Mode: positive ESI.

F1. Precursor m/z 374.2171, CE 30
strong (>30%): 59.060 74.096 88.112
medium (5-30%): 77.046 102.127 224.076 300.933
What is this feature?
Tentative composition C18H32NO7+. This scan alone may not settle the call. The spectrum may be mixed. Retention 1152 s.

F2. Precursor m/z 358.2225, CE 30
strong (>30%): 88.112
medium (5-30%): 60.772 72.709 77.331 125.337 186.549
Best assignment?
Tentative composition C18H32NO6+. This ion alone may not settle the call. Much of the strong signal is not assigned to this ion. The spectrum may be mixed. Retention 1153 s.

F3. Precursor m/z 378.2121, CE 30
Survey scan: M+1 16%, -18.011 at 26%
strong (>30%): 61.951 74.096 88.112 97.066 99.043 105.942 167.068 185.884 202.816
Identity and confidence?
Tentative composition C17H32NO8+. This scan alone may not settle the call. Retention 1153 s.

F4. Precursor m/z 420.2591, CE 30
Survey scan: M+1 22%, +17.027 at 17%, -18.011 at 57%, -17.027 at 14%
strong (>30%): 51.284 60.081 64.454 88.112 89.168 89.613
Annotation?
Tentative composition C20H38NO8+. This scan alone may not settle the call. Much of the strong signal is not assigned to this ion. Retention 1153 s.

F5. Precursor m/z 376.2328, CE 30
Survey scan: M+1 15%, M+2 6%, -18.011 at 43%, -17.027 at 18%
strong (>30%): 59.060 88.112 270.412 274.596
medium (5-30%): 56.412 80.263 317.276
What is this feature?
Tentative composition C18H34NO7+. This scan alone may not settle the call. Much of the strong signal is not assigned to this ion. Retention 1153 s.

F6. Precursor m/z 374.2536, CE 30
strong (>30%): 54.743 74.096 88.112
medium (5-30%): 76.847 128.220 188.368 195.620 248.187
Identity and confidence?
Tentative composition C19H36NO6+. This scan alone may not settle the call. The spectrum may be mixed. Retention 1153 s.

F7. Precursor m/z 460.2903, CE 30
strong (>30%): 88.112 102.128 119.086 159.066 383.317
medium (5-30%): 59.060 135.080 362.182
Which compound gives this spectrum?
Tentative composition C23H42NO8+. The call may need more than this one scan. The spectrum may be mixed. Retention 1154 s.

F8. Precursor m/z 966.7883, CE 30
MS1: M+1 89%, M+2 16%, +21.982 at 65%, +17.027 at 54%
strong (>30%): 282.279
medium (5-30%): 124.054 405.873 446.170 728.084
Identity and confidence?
C57H109NO8P+; most likely C57H108NO8P as [M+H]+. No structure assigned. Class: Glycerophospholipids. Retention 1154 s.
Candidates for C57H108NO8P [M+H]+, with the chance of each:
- CCCCCCC=CCCCCCCCCCC(=O)OC(COC=CCCCCCCC=CCCCCCCCC)COP(=O)(O)OCCNC(=O)CCCCCCCCCCCCCCC (0.09)
- CCCCCC=CCC=CCCCCCCCC(=O)OC(COC=CCCCCCCCCCCCCCCCC)COP(=O)(O)OCCNC(=O)CCCCCCCCCCCCCCC (0.03)
- not listed (0.88)

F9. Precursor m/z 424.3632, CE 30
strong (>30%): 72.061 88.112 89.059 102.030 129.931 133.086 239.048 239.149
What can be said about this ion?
Tentative composition C22H50NO6+. The spectrum may be mixed. Retention 1154 s.

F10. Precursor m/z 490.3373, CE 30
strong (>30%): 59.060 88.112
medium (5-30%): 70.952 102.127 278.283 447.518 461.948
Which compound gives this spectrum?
By mass alone: 102.127 C6H16N+, 88.112 C5H14N+, 59.060 C2H7N2+. The spectrum may be mixed. Retention 1154 s.

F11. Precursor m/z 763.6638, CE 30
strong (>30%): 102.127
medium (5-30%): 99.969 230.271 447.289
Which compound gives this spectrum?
Tentative composition C47H88NO6+. What was isolated is the M+1 isotope of that ion. Retention 1154 s.

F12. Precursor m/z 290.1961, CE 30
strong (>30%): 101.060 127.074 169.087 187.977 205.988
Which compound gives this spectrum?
Tentative composition C14H28NO5+. The call may need more than this one scan. Much of the strong signal is not assigned to this ion. The spectrum may be mixed. Retention 1154 s.

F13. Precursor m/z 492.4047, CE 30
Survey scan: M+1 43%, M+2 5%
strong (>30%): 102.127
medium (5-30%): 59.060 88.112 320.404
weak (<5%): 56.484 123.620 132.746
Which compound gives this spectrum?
Tentative composition C30H54NO4+. Retention 1155 s.

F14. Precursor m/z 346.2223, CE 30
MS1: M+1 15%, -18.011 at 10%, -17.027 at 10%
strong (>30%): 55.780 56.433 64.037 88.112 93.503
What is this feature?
Tentative composition C17H32NO6+. This scan alone may not settle the call. Much of the strong signal is not assigned to this ion. Retention 1155 s.

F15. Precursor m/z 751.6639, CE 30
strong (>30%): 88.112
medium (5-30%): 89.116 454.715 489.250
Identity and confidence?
Tentative composition C46H88NO6+. Class: Glycerolipids. What was isolated is the M+1 isotope of that ion. The spectrum may be mixed. Retention 1155 s.

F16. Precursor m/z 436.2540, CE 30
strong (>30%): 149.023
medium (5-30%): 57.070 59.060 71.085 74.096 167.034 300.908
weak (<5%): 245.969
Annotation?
By mass alone: 74.096 C4H12N+, 71.085 C5H11+, 59.060 C2H7N2+, 57.070 C4H9+. The spectrum may be mixed. Retention 1155 s.

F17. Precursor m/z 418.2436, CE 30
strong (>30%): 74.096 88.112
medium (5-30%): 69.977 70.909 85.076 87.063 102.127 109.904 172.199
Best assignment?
By mass alone: 88.112 C5H14N+, 85.076 C4H9N2+, 74.096 C4H12N+. Candidate ion formulas, none certain: C20H36NO8+ (score 0.15, explains 32%). The spectrum may be mixed. Retention 1155 s.

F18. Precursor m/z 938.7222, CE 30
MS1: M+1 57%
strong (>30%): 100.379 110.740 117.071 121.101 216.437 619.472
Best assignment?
C61H96NO6+; most likely C61H92O6 as [M+NH4]+. No structure assigned. Class: Glycerolipids. This scan alone may not settle the call. Retention 1155 s.

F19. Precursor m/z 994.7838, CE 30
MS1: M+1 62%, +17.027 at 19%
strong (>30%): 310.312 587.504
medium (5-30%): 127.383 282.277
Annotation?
Tentative composition C58H109NO9P+. Class: Glycerophospholipids. This scan alone may not settle the call. Retention 1155 s.

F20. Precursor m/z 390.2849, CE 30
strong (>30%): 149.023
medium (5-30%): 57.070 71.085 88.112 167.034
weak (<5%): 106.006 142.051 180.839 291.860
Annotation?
Tentative composition C20H40NO6+. This ion alone may not settle the call. The spectrum may be mixed. Retention 1155 s.

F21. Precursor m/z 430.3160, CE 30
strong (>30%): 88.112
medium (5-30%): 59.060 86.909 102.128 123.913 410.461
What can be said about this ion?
By mass alone: 102.128 C6H16N+, 88.112 C5H14N+, 59.060 C2H7N2+. The spectrum may be mixed. Retention 1155 s.

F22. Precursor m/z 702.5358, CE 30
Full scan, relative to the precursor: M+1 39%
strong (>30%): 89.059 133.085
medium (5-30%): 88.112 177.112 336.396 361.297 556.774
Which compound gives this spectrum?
C35H76NO12+; most likely C35H72O12 as [M+NH4]+. No structure assigned. Class: Organooxygen compounds. Retention 1155 s.
Candidates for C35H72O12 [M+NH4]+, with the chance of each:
- CCCCCCCCCCCCCOCCOCCOCCOCCOCCOCCOCCOCCOCCOCCOCCO (0.46)
- CC(C)CCCCCCCCCCOCCOCCOCCOCCOCCOCCOCCOCCOCCOCCOCCO (0.04)
- not listed (0.50)

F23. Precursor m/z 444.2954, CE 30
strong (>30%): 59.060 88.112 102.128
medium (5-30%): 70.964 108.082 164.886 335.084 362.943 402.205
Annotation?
By mass alone: 102.128 C6H16N+, 88.112 C5H14N+, 59.060 C2H7N2+. The spectrum may be mixed. Retention 1155 s.

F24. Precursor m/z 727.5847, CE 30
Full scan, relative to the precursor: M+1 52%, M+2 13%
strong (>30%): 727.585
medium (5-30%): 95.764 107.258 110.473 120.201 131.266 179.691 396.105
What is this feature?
The ion is C44H80NaO6+. This scan alone may not settle the call. Retention 1155 s.

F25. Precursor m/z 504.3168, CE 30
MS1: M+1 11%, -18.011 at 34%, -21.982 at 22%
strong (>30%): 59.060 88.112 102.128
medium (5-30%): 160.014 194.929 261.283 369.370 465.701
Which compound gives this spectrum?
By mass alone: 102.128 C6H16N+, 88.112 C5H14N+, 59.060 C2H7N2+. Retention 1156 s.

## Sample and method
Organism or sample type: Caenorhabditis elegans
Instrument: Thermo Orbitrap ID-X Tribrid
Medium: NGM plates with OP50, 51 mM NaCl
Genotype: osm-8(dr170) mutant
Material: whole worms (day 1 adults)
Method: positive mode lipidomics, C18
Time: day 1 adult
This injection: sample source: C.Elegans tissue
Dataset: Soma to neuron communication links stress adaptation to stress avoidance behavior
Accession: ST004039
